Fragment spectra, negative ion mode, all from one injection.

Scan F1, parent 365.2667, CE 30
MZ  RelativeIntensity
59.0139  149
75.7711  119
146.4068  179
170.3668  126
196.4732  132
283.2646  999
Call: Ion C20H38NaO4-, likely [M-H+HCOONa]- of C19H38O2; structure open. Another ion of the same compound would help confirm this. Confidence 0.80. tR 21.3 min.
Peak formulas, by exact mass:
- 59.0139 C2H3O2-
- 283.2646 C18H35O2-

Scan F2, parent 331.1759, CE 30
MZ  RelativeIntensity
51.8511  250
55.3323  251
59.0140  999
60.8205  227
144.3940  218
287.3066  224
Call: Tentative composition C16H27O7-. A better scan would help confirm this. Some main peaks are unassigned, so the spectrum may be mixed. The spectrum may be mixed. tR 21.3 min.

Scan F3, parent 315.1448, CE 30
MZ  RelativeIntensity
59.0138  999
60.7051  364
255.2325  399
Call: Tentative composition C15H23O7-. Another ion of the same compound would help confirm this. Confidence 0.67. The spectrum may be mixed. tR 21.3 min.
Peak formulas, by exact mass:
- 59.0138 C2H3O2-

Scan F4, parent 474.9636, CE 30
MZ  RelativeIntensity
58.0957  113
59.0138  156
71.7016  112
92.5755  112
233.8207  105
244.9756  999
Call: Reads as inorganic or metal-containing ion. A better scan would help confirm this. Confidence 0.78. The spectrum may be mixed. tR 21.3 min.

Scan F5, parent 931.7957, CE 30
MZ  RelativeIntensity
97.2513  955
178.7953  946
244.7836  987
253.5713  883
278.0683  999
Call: Tentative composition C58H107O8-. Some main peaks are unassigned, so the spectrum may be mixed. tR 21.3 min.

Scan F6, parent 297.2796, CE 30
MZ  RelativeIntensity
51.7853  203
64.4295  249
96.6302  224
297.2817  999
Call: Tentative composition C19H37O2-. A better scan would help confirm this. The spectrum may be mixed. tR 21.3 min.

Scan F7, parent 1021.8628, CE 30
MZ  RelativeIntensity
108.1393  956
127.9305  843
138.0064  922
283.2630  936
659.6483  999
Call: Tentative composition C62H117O10-. A better scan would help confirm this. Some main peaks are unassigned, so the spectrum may be mixed. tR 21.3 min.

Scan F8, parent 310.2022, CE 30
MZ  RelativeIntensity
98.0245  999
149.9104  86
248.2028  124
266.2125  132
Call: Tentative composition C17H28NO4-. Confidence 0.53. tR 21.3 min.
Peak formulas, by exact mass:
- 98.0245 C4H4NO2-
- 248.2028 C16H26NO-
- 266.2125 C16H28NO2-

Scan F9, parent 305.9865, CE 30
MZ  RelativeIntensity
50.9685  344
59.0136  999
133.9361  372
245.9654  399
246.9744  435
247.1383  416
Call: Reads as inorganic or metal-containing ion. Confidence 0.80. tR 21.3 min.

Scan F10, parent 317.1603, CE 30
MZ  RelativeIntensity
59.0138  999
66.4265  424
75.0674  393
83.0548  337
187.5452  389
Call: The ion is C15H25O7-. A better scan would help confirm this. tR 21.3 min.

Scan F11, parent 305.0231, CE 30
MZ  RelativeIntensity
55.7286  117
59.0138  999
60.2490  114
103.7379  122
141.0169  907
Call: Likely salt cluster ion: C8H12O8Na3-. Confidence 0.97. tR 21.3 min.

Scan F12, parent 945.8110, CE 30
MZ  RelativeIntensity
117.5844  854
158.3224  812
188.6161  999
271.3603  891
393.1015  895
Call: Tentative composition C59H109O8-. A better scan would help confirm this. Some main peaks are unassigned, so the spectrum may be mixed. tR 21.3 min.

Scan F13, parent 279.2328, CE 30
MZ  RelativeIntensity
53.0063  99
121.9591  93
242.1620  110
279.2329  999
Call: The ion is C18H31O2-. A better scan would help confirm this. tR 21.3 min.

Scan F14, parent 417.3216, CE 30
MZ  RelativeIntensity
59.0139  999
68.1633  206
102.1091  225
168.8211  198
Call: The ion is C23H45O6-. Confidence 0.92. The spectrum may be mixed. tR 21.3 min.
Peak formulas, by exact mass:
- 59.0139 C2H3O2-

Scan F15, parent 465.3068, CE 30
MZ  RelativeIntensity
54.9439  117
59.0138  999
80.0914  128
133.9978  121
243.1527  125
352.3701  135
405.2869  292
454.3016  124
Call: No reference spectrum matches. No formula scored well. Mass differences fit C2H4O2 to 405.2869. tR 21.3 min.

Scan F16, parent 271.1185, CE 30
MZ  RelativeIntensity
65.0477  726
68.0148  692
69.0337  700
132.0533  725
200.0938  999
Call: The ion is C13H19O6-. A better scan would help confirm this. The spectrum may be mixed. tR 21.4 min.

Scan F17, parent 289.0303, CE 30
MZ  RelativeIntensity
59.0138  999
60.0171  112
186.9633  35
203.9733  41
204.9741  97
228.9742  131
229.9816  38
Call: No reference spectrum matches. Formula candidates: C9H9N2O9-, score 0.17. The spectrum may be mixed. tR 21.4 min.

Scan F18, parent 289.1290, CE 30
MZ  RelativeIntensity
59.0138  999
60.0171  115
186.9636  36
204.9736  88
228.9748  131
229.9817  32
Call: Tentative composition C13H21O7-. Another ion of the same compound would help confirm this. Confidence 0.87. The spectrum may be mixed. tR 21.4 min.
Peak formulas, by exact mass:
- 59.0138 C2H3O2-

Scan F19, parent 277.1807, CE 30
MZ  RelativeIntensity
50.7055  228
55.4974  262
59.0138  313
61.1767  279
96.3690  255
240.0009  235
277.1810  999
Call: The ion is C17H25O3-. A better scan would help confirm this. tR 21.4 min.

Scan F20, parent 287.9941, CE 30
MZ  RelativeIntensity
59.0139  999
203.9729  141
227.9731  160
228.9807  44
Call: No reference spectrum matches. Formula candidates: C8H8N3O5P2-, score 0.57. Top candidate: [M-H]- of C8H9N3O5P2. If C8H8N3O5P2-: fragment formulas: 227.9731 C6H4N3O3P2-, 203.9729 C4H4N3O3P2-, 59.0139 C2H3O2-. Mass differences fit C2H4O2 to 227.9731. tR 21.4 min.

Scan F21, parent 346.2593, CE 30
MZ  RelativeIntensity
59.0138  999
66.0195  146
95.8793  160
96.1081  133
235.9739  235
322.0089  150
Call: Tentative composition C18H36NO5-. Confidence 0.69. tR 21.4 min.
Peak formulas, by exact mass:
- 59.0138 C2H3O2-

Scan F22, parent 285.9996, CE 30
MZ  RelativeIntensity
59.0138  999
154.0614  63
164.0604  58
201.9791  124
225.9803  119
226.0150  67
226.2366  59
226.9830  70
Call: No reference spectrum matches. Formula candidates: C6H10ClN3O6P-, score 0.22; C7H10Cl2N3O5-, score 0.20. tR 21.4 min.

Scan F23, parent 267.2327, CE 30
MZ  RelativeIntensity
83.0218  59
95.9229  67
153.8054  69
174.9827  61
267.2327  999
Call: Tentative composition C17H31O2-. Possibly formed in the source. tR 21.4 min.

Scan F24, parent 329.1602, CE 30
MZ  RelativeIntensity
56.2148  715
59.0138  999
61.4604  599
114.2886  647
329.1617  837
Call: Tentative composition C16H25O7-. A better scan would help confirm this. Some main peaks are unassigned, so the spectrum may be mixed. tR 21.4 min.

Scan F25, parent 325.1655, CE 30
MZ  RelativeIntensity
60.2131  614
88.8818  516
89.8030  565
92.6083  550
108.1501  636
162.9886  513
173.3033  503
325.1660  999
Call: Tentative composition C17H25O6-. A better scan would help confirm this. Some main peaks are unassigned, so the spectrum may be mixed. The spectrum may be mixed. tR 21.4 min.

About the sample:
Organism or sample type: Caenorhabditis elegans
Mass spectrometer: Thermo Orbitrap ID-X Tribrid
Preparation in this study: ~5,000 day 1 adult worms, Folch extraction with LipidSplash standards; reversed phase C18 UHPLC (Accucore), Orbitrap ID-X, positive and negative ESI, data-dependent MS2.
Sample metadata: genotype: osm-8(dr170) ptr-23(dr180) double mutant; time: day 1 adult; method: negative mode lipidomics, C18; medium: NGM plates with OP50, 51 mM NaCl; material: whole worms (day 1 adults)
Study: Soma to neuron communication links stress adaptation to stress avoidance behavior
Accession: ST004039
